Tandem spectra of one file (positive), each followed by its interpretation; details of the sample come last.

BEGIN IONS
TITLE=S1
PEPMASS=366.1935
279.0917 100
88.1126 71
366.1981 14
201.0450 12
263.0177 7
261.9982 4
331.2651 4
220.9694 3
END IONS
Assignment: Formula candidates: C25H24N3+, score 0.18. By mass alone: 88.1126 C5H14N+. Retention time: 1037 s.

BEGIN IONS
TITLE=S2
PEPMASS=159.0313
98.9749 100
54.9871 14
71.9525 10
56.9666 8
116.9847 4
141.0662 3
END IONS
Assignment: Reads as inorganic or metal-containing ion. Retention time: 1106 s.

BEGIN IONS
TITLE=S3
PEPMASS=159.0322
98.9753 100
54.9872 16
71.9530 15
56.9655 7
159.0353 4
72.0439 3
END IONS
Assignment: Reads as inorganic or metal-containing ion. Retention time: 685 s.

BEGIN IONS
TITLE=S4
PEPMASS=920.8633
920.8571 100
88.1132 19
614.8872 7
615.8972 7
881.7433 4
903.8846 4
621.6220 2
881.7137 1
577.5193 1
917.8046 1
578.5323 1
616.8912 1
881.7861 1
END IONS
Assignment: Ion formula probably C58H114NO6+. Retention time: 637 s.

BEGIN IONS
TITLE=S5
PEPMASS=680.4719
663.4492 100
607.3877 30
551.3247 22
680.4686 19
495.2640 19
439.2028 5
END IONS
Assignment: Likely Tris(2,4-di-tert-butylphenyl)phosphate, CC(C)(C)c1ccc(OP(=O)(Oc2ccc(C(C)(C)C)cc2C(C)(C)C)Oc2ccc(C(C)(C)C)cc2C(C)(C)C)c(C(C)(C)C)c1 or a close isomer (C42H63O4P, [M+NH4]+). Likely class: Organic phosphoric acids and derivatives. Retention time: 1012 s.
Possible structures for C42H63O4P [M+NH4]+ (probability): Tris(2,4-di-tert-butylphenyl)phosphate, CC(C)(C)c1ccc(OP(=O)(Oc2ccc(C(C)(C)C)cc2C(C)(C)C)Oc2ccc(C(C)(C)C)cc2C(C)(C)C)c(C(C)(C)C)c1, p=0.36 | tris(3,5-ditert-butylphenyl) phosphate, CC(C)(C)c1cc(OP(=O)(Oc2cc(C(C)(C)C)cc(C(C)(C)C)c2)Oc2cc(C(C)(C)C)cc(C(C)(C)C)c2)cc(C(C)(C)C)c1, p=0.04 | other, p=0.60
Peak formulas, by exact mass: 663.4492 = C42H64O4P+ (NH3 lost) | 607.3877 = C38H56O4P+ (C4H11N lost) | 551.3247 = C34H48O4P+ (C8H19N lost) | 495.2640 = C30H40O4P+ (C12H27N lost) | 439.2028 = C26H32O4P+

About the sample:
Method: positive mode
Run type: pooled QC
Project: Metabolomics Workbench ST000669 - GNPS - Characterization of Retinal Exudates in Coats Disease - lipid profile
